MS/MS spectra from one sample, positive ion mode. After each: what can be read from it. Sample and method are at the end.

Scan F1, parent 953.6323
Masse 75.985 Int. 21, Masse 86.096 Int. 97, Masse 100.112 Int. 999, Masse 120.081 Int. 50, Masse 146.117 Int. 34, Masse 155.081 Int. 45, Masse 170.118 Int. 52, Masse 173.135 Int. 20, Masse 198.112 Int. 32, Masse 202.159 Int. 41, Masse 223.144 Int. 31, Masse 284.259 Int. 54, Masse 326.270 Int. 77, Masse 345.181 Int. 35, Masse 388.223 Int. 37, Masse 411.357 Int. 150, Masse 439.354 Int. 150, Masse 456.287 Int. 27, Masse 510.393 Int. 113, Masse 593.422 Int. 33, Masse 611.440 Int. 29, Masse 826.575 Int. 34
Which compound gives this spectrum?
Fragments with one fitting formula: 170.118 C9H16NO2+, 120.081 C8H10N+, 100.112 C6H14N+, 86.096 C5H12N+. RT 480 s.

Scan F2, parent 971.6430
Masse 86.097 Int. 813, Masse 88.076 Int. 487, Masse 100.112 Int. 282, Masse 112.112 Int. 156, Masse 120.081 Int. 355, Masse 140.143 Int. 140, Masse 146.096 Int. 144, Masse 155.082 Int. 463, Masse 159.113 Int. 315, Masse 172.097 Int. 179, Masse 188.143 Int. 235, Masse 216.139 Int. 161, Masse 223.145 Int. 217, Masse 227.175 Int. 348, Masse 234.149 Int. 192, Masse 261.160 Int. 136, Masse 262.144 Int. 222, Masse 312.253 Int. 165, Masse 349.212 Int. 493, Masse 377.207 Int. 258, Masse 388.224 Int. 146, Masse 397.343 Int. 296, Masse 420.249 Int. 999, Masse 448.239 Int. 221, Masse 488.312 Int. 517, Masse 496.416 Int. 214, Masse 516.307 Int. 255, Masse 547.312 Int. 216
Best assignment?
Fragments with one fitting formula: 172.097 C8H14NO3+, 159.113 C7H15N2O2+, 155.082 C7H11N2O2+, 146.096 C10H12N+, 140.143 C9H18N+, 120.081 C8H10N+, 112.112 C7H14N+, 100.112 C6H14N+, 88.076 C4H10NO+, 86.097 C5H12N+. Possible markers: 120.081 (phenylalanine immonium), 86.097 (leucine or isoleucine immonium). RT 485 s.

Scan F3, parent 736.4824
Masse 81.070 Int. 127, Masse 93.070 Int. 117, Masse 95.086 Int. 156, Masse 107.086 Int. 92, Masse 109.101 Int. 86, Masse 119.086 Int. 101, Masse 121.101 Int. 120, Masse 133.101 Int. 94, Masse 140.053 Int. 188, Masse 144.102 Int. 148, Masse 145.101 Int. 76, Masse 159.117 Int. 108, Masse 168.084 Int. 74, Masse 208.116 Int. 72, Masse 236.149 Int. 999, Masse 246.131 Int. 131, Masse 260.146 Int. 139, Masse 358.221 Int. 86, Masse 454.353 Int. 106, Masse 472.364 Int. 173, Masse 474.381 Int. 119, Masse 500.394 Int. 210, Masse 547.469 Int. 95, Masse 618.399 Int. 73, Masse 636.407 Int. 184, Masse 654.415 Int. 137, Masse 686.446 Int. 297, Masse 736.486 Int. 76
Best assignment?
Fragments with one fitting formula: 159.117 C12H15+, 145.101 C11H13+, 144.102 C7H14NO2+, 133.101 C10H13+, 121.101 C9H13+, 119.086 C9H11+, 109.101 C8H13+, 107.086 C8H11+, 95.086 C7H11+, 93.070 C7H9+, 81.070 C6H9+. Ranked ion formulas (unconfirmed): C41H70NO8S+ 0.10. RT 497 s.

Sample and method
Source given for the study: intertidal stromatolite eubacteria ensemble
Mass spectrometer: Q Exactive
Preparation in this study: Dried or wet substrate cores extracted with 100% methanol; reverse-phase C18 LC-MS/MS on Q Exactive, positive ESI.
Extract: methanol (100%)
Method: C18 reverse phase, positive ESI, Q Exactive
Material: stromatolite substrate core
Setting: Middle of pool
Core depth: top
Time: day 1
Study: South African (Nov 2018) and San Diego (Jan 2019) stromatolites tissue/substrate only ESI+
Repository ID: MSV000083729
